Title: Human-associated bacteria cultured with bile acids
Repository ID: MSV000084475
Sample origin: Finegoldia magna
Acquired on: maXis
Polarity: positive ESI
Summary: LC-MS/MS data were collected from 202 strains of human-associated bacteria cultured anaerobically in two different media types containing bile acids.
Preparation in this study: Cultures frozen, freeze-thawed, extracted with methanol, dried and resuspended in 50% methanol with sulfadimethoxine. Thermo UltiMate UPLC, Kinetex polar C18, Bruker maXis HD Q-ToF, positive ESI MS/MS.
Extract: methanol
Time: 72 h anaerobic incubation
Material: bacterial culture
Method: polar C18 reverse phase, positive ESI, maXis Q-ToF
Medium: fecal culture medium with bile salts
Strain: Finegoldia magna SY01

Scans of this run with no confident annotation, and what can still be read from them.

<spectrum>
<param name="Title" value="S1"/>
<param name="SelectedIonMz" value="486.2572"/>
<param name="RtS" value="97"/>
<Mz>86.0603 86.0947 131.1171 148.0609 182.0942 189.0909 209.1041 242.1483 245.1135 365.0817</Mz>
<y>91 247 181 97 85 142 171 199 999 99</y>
<ann>"C4H8NO+" "" "C6H15N2O+" "" "" "C12H13O2+" "C11H15NO3+•" "" "C10H17N2O5+" ""</ann>
</spectrum>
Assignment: Best ion formula, uncertain: C21H36N5O8+. A better scan would help confirm this.

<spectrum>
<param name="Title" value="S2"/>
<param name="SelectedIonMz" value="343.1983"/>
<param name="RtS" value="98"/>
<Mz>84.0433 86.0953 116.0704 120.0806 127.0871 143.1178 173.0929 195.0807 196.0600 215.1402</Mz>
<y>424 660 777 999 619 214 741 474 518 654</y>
<ann>"" "" "C5H10NO2+" "C8H10N+" "C6H11N2O+" "C7H15N2O+" "" "" "C9H10NO4+" ""</ann>
</spectrum>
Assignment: Best ion formula, uncertain: C15H27N4O5+. A better scan would help confirm this.

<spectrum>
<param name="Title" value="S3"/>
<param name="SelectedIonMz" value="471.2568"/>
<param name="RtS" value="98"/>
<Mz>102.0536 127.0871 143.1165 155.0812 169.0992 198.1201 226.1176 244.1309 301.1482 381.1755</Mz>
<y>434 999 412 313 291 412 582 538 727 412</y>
<ann>"" "C6H11N2O+" "" "C7H11N2O2+" "" "" "C10H16N3O3+" "" "" "C17H25N4O6+ (C3H10N2O lost)"</ann>
</spectrum>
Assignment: Likely formula C20H34N6O7 ([M+H]+, ion C20H35N6O7+). A better scan would help confirm this.

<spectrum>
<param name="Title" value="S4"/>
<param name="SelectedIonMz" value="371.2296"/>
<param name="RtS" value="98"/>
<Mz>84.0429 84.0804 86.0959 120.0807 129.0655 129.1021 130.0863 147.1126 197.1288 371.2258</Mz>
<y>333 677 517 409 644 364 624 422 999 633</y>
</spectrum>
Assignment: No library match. No formula scored well. Fragments with one fitting formula: 147.1126 C6H15N2O2+, 130.0863 C6H12NO2+, 129.1021 C6H13N2O+, 129.0655 C5H9N2O2+, 120.0807 C8H10N+, 86.0959 C5H12N+, 84.0804 C5H10N+.

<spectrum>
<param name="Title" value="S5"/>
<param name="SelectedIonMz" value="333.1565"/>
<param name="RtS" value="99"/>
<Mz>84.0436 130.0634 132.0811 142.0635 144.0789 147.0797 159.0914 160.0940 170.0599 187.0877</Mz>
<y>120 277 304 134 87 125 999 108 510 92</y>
<ann>"C4H6NO+" "" "C9H10N+" "" "" "C10H11O+" "C10H11N2+" "" "C11H8NO+" ""</ann>
</spectrum>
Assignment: Likely formula C16H20N4O4 ([M+H]+, ion C16H21N4O4+). A better scan would help confirm this.
Chance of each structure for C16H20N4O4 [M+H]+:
- tryptophylglutamine, NC(=O)CCC(NC(=O)C(N)Cc1c[nH]c2ccccc12)C(=O)O, p=0.43
- other, p=0.57

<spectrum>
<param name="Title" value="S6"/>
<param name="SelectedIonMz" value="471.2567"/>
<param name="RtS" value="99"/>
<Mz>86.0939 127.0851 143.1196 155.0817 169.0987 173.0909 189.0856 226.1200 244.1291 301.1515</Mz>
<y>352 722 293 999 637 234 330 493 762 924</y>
<ann>"" "" "" "C7H11N2O2+" "" "" "" "" "C10H18N3O4+" ""</ann>
</spectrum>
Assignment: Likely formula C20H34N6O7 ([M+H]+, ion C20H35N6O7+). Class: Polypeptides. A better scan would help confirm this.

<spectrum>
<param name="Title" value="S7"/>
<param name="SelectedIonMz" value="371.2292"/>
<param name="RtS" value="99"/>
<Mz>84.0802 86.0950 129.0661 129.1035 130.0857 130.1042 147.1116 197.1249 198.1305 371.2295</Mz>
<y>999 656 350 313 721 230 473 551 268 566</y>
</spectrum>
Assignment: Best ion formula, uncertain: C17H31N4O5+.

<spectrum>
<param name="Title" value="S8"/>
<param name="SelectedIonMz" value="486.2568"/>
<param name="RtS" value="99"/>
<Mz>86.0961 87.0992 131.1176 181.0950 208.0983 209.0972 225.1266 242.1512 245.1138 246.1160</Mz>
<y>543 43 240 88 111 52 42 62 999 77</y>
<ann>"C5H12N+" "" "C6H15N2O+" "" "C14H12N2+•" "" "C16H17O+" "" "C10H17N2O5+" ""</ann>
</spectrum>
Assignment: Best ion formula, uncertain: C21H36N5O8+.

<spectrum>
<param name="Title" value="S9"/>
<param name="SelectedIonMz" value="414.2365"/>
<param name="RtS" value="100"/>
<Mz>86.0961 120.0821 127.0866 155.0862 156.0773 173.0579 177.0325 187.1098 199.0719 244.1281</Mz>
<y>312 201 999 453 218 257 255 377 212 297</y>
<ann>"C5H12N+" "" "C6H11N2O+" "C12H11+" "C6H10N3O2+" "C9H7N3O+•" "" "C11H13N3+•" "C8H11N2O4+" "C10H18N3O4+"</ann>
</spectrum>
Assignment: Best ion formula, uncertain: C18H32N5O6+. A better scan would help confirm this.

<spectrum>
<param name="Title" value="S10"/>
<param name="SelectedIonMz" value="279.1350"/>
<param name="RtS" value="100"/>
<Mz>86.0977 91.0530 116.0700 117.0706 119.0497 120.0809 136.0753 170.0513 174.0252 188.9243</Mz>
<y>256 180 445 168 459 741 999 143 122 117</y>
<ann>"" "" "C5H10NO2+" "" "C8H7O+" "C8H10N+" "C8H10NO+" "" "" ""</ann>
</spectrum>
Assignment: Best ion formula, uncertain: C14H19N2O4+.

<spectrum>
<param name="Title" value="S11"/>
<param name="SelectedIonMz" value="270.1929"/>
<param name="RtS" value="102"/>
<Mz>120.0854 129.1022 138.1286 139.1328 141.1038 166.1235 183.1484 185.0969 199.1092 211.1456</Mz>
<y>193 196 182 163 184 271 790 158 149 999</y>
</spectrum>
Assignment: Best ion formula, uncertain: C12H24N5O2+. A better scan would help confirm this.

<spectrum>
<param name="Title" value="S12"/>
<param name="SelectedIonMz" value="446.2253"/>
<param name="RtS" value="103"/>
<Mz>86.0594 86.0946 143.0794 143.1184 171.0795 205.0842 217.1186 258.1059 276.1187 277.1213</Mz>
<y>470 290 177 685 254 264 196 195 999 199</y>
<ann>"C4H8NO+" "" "" "C7H15N2O+" "C12H11O+" "C10H11N3O2+•" "C9H17N2O4+" "" "C10H18N3O6+" ""</ann>
</spectrum>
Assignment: Likely formula C18H31N5O8 ([M+H]+, ion C18H32N5O8+). A better scan would help confirm this.

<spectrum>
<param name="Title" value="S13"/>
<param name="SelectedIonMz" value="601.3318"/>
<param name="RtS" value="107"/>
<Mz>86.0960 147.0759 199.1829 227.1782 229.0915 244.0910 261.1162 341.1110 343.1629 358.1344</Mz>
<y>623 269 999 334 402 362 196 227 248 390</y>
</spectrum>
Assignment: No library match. No formula scored well. Fragments with one fitting formula: 147.0759 C5H11N2O3+, 86.0960 C5H12N+.

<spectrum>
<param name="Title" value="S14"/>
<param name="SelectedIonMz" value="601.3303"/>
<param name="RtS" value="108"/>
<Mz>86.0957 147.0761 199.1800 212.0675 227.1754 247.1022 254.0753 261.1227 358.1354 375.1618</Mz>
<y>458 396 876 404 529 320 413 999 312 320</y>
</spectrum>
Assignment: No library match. No formula scored well. Fragments with one fitting formula: 147.0761 C5H11N2O3+, 86.0957 C5H12N+.

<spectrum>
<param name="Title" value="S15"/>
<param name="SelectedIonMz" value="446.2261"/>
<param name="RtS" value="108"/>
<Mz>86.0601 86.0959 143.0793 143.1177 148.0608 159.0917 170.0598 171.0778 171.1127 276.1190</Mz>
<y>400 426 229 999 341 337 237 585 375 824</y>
<ann>"C4H8NO+" "C5H12N+" "" "C7H15N2O+" "" "C10H11N2+" "C11H8NO+" "" "C8H15N2O2+" "C10H18N3O6+"</ann>
</spectrum>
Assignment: Likely formula C18H31N5O8 ([M+H]+, ion C18H32N5O8+). A better scan would help confirm this.

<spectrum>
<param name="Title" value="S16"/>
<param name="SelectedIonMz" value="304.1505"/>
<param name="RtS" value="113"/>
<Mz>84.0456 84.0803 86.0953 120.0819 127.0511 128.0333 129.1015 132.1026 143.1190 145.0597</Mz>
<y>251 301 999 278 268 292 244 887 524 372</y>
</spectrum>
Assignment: Best ion formula, uncertain: C12H22N3O6+.

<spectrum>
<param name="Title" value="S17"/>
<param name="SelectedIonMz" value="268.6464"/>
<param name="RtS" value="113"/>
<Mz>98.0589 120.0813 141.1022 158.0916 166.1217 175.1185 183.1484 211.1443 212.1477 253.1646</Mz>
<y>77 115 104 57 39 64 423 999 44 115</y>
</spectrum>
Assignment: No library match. No formula scored well.

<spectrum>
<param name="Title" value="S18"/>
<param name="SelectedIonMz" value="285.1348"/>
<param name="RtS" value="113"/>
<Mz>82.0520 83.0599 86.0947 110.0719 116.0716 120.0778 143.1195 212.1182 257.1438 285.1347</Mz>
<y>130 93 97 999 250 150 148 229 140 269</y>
<ann>"" "C4H7N2+" "" "C5H8N3+" "" "" "" "C13H14N3+ (C2H3NO2 lost)" "" "C15H17N4O2+ precursor"</ann>
</spectrum>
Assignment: Likely formula C15H16N4O2 ([M+H]+, ion C15H17N4O2+).
Chance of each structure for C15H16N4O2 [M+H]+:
- CYCLO(-HIS-PHE), O=C1NC(Cc2cnc[nH]2)C(=O)NC1Cc1ccccc1, p=0.44
- other, p=0.56

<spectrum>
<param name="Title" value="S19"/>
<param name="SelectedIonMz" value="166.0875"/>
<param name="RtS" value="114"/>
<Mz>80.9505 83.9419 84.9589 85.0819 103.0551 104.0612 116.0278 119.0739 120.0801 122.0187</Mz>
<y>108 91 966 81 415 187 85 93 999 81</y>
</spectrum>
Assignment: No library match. No formula scored well. Fragments with one fitting formula: 120.0801 C8H10N+.

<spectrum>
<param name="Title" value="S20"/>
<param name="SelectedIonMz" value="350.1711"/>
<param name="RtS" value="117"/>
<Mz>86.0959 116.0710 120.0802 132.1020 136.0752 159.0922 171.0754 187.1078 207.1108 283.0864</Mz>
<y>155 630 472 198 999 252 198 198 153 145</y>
<ann>"C5H12N+" "C5H10NO2+" "C8H10N+" "C6H14NO2+" "C8H10NO+" "C10H11N2+" "C7H11N2O3+" "C8H15N2O3+" "" ""</ann>
</spectrum>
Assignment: Tentatively Tyr-Ala-Pro, CC(NC(=O)C(N)Cc1ccc(O)cc1)C(=O)N1CCCC1C(=O)O or a related isomer (C17H23N3O5, [M+H]+).
Chance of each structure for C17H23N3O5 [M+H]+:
- Tyr-Ala-Pro, CC(NC(=O)C(N)Cc1ccc(O)cc1)C(=O)N1CCCC1C(=O)O, p=0.36
- Ala-Tyr-Pro, CC(N)C(=O)NC(Cc1ccc(O)cc1)C(=O)N1CCCC1C(=O)O, p=0.05
- Ser-Phe-Pro, NC(CO)C(=O)NC(Cc1ccccc1)C(=O)N1CCCC1C(=O)O, p=0.04
- other, p=0.55

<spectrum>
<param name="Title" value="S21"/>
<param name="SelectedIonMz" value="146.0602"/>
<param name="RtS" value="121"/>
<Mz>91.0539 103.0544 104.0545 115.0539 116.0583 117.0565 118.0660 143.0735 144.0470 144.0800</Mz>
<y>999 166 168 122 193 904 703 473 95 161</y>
<ann>"C7H7+ (C2HNO lost)" "C8H7+ (HNCO lost)" "" "" "" "C8H7N+•" "" "" "" ""</ann>
</spectrum>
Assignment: Composition C9H8NO+; not identified further. A better scan would help confirm this.

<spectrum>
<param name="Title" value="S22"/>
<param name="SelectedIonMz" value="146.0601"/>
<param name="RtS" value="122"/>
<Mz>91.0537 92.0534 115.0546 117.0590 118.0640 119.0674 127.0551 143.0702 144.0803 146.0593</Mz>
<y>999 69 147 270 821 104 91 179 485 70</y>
<ann>"C7H7+ (C2HNO lost)" "" "" "" "C8H8N+ (CO lost)" "" "" "" "" "C9H8NO+ precursor"</ann>
</spectrum>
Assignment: Composition C9H8NO+; not identified further. A better scan would help confirm this.

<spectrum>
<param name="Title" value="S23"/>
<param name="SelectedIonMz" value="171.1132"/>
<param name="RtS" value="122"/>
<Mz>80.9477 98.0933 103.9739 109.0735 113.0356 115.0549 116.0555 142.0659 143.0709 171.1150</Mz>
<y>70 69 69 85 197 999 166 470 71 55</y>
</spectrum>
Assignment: Best ion formula, uncertain: C8H15N2O2+. Much of the strong signal is not assigned to this ion.

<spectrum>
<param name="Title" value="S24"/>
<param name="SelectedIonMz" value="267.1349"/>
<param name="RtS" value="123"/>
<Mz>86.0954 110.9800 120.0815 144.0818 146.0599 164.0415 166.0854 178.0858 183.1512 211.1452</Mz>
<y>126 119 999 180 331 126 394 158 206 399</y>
<ann>"C5H12N+" "" "C8H10N+" "" "C9H8NO+" "" "C9H12NO2+" "C10H12NO2+ (C3H7NO2 lost)" "" ""</ann>
</spectrum>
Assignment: Likely formula C13H18N2O4 ([M+H]+, ion C13H19N2O4+). A better scan would help confirm this.

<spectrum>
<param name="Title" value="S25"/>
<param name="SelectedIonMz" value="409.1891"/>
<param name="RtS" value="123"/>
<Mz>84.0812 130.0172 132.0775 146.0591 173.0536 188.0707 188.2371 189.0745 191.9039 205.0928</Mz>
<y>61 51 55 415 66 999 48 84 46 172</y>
<ann>"C5H10N+" "" "" "C9H8NO+" "" "C11H10NO2+" "" "" "" "C6H13N4O4+"</ann>
</spectrum>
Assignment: Likely formula C22H24N4O4 ([M+H]+, ion C22H25N4O4+). A better scan would help confirm this.

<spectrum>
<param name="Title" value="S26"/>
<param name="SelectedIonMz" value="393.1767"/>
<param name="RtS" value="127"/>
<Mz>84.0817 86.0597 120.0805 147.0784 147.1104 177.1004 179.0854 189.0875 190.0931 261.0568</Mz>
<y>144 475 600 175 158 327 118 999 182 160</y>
<ann>"" "C4H8NO+" "C8H10N+" "C8H12NaO+" "" "C8H14N2NaO+" "C14H11+" "" "" ""</ann>
</spectrum>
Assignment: Best ion formula, uncertain: C21H26N2NaO4+. A better scan would help confirm this.

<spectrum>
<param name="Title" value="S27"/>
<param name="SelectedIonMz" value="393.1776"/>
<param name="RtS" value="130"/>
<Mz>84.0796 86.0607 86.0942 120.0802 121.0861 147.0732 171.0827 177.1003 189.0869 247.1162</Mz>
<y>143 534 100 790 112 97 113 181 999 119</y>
<ann>"" "C4H8NO+" "" "C8H10N+" "" "" "" "" "C7H13N2O4+" ""</ann>
</spectrum>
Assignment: Best ion formula, uncertain: C18H25N4O6+. A better scan would help confirm this.

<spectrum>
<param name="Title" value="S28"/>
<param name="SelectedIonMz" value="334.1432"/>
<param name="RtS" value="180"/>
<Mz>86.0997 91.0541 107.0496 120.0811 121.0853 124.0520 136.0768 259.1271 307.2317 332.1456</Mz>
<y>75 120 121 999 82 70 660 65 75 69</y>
<ann>"" "C7H7+" "C7H7O+" "C8H10N+" "" "" "" "" "" ""</ann>
</spectrum>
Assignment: Likely formula C21H19NO3 ([M+H]+, ion C21H20NO3+).
Chance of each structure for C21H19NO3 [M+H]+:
- CC(=O)NC(Cc1ccccc1)C(=O)Oc1ccc2ccccc2c1, p=0.47
- 2-[(2-naphthalen-2-ylacetyl)amino]-3-phenylpropanoic acid, O=C(Cc1ccc2ccccc2c1)NC(Cc1ccccc1)C(=O)O, p=0.03
- other, p=0.50

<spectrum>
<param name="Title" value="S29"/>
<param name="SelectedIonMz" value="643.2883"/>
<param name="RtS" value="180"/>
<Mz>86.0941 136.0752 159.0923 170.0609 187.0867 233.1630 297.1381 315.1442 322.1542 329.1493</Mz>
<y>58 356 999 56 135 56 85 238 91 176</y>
<ann>"" "C8H10NO+" "C10H11N2+" "" "C11H11N2O+" "" "C21H17N2+" "" "C19H20N3O2+" ""</ann>
</spectrum>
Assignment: Best ion formula, uncertain: C34H39N6O7+.
Chance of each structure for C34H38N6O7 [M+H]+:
- NC(=O)CCC(N)C(=O)NC(Cc1c[nH]c2ccccc12)C(=O)NC(Cc1ccc(O)cc1)C(=O)NC(Cc1ccccc1)C(=O)O (in silico), p=0.10
- NC(=O)CCC(NC(=O)C(N)Cc1c[nH]c2ccccc12)C(=O)NC(Cc1ccc(O)cc1)C(=O)NC(Cc1ccccc1)C(=O)O (in silico), p=0.04
- other, p=0.86

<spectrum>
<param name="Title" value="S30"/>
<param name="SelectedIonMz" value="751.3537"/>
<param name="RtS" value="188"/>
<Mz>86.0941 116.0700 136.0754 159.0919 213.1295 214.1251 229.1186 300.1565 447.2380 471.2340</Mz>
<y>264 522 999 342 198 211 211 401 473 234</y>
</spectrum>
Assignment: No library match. No formula scored well. Fragments with one fitting formula: 159.0919 C10H11N2+, 136.0754 C8H10NO+, 116.0700 C5H10NO2+.
